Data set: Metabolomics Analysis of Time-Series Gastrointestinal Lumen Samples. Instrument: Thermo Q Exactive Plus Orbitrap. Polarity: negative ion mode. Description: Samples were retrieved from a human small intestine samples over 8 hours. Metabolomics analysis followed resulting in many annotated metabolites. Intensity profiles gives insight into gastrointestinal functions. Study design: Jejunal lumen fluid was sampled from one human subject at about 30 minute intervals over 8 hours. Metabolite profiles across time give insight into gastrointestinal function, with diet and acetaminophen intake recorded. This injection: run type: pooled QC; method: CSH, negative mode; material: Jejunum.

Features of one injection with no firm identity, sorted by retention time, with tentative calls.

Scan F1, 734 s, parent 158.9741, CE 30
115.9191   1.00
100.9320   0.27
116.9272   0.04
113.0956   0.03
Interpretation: Reads as inorganic or metal-containing ion. Confidence 0.80.

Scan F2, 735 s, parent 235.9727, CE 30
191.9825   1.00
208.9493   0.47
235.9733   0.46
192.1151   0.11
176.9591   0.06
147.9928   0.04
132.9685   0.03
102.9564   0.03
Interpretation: Reads as inorganic or metal-containing ion. Confidence 0.80.

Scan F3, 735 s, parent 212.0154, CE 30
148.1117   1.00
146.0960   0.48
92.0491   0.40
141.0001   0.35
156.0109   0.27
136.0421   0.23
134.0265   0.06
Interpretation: Unassigned. The spectrum may be mixed.

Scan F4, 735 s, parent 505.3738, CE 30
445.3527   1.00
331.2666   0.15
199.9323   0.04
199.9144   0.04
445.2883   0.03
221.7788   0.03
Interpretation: Tentative composition C27H53O8-.

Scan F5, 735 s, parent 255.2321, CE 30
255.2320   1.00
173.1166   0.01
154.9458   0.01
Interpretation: The ion is C16H31O2-. This scan alone may not settle the call.

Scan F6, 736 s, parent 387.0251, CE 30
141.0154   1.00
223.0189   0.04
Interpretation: Reads as salt cluster ion (C10H15O10Na4-). Confidence 0.79.

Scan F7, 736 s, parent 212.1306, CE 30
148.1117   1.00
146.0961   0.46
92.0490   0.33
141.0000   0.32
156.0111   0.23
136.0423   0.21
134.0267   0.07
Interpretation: Not annotated. The spectrum may be mixed.

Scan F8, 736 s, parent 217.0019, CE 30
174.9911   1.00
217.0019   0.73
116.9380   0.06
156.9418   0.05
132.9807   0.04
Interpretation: Neutral losses: C2H2O to 174.9911. Ranked ion formulas (unconfirmed): C7H6ClN2O4-, score 0.14.

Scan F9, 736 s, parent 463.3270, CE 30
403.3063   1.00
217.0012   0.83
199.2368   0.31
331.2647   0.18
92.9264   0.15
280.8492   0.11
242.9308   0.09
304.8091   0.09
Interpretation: Tentative composition C24H47O8-. This scan alone may not settle the call. Much of the strong signal is not assigned to this ion.

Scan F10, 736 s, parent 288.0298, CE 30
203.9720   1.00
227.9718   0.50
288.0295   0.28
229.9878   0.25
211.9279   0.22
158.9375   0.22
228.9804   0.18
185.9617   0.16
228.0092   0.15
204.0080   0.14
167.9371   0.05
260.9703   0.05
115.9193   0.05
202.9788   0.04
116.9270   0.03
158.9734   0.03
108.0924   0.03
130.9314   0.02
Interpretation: Reads as inorganic or metal-containing ion. Confidence 0.80.

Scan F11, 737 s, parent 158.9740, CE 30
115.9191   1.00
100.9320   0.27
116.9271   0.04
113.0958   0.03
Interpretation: Reads as inorganic or metal-containing ion. Confidence 0.80.

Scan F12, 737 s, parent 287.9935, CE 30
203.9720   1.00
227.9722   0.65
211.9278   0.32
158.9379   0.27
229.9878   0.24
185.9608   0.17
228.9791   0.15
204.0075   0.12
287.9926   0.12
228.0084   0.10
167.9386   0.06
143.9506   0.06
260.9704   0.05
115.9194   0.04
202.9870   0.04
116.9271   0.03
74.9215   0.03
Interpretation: Reads as inorganic or metal-containing ion. Confidence 0.80. The spectrum may be mixed.

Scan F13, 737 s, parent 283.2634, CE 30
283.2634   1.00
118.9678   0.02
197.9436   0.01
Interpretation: The ion is C18H35O2-. This scan alone may not settle the call.

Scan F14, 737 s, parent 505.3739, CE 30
445.3524   1.00 "C25H49O6- (C2H4O2 lost)"
331.2656   0.11
176.9861   0.08
94.9233   0.08
Interpretation: Tentative composition C27H53O8-. This scan alone may not settle the call. Confidence 0.88.

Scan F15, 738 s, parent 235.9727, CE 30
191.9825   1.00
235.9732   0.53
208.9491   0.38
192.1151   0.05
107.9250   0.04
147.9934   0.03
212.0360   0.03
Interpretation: Reads as inorganic or metal-containing ion. Confidence 0.80.

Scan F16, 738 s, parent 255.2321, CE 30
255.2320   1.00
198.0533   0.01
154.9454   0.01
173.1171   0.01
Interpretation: The ion is C16H31O2-.

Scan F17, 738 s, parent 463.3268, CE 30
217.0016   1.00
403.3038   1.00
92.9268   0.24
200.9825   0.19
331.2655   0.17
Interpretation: Tentative composition C24H47O8-. This scan alone may not settle the call. Much of the strong signal is not assigned to this ion.

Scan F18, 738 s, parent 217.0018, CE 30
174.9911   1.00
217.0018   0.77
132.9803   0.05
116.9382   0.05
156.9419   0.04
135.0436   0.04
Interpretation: Neutral losses: C2H2O to 174.9911. Ranked ion formulas (unconfirmed): C7H6ClN2O4-, score 0.15.

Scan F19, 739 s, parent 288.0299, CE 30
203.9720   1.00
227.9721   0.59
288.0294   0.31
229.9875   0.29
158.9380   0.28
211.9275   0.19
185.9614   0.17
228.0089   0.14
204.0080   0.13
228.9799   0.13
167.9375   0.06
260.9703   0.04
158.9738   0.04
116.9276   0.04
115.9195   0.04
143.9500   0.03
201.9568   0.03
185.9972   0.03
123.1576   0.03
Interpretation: Reads as inorganic or metal-containing ion. Confidence 0.80.

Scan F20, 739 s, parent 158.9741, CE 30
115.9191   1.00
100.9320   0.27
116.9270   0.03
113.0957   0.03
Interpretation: Reads as inorganic or metal-containing ion. Confidence 0.80.

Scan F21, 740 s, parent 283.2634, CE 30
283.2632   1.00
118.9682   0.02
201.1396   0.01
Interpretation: Tentative composition C18H35O2-.

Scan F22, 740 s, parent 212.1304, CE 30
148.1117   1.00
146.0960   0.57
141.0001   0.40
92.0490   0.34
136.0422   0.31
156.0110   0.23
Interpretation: No annotation. The spectrum may be mixed.
